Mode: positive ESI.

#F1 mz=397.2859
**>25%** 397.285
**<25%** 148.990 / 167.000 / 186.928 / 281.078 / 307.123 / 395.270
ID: Ion formula probably C25H37N2O2+. It comes off at 5.2 min.

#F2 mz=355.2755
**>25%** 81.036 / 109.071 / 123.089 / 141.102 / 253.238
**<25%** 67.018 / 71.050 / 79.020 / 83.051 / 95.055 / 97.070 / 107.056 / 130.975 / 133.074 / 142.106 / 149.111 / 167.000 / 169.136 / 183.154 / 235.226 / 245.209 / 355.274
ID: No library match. No confident formula. Fragments with one fitting formula: 141.102 C7H13N2O+, 67.018 C4H3O+. It comes off at 5.3 min.

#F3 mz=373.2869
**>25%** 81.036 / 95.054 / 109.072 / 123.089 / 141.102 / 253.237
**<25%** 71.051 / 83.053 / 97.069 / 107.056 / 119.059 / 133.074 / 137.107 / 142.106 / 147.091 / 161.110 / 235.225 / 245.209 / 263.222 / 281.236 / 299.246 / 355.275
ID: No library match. No confident formula. Mass differences fit H2O to 355.275. Fragments with one fitting formula: 147.091 C9H11N2+, 141.102 C7H13N2O+, 137.107 C8H13N2+. It comes off at 5.3 min.

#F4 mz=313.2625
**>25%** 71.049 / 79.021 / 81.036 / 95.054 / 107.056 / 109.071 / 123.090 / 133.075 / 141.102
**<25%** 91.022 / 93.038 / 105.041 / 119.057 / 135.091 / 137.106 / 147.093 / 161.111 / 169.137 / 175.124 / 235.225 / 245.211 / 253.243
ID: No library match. No confident formula. Fragments with one fitting formula: 71.049 C4H7O+. It comes off at 6.1 min.

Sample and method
Organism listed for the study: Skin microbe isolates
Instrument: impact HD
Medium: TSB
Extract: SPE HLB, 100% MeOH elution
Setting: human skin isolate
Material: culture extract of skin isolate
Data set: Human Skin Microbiome Isolates
Tags: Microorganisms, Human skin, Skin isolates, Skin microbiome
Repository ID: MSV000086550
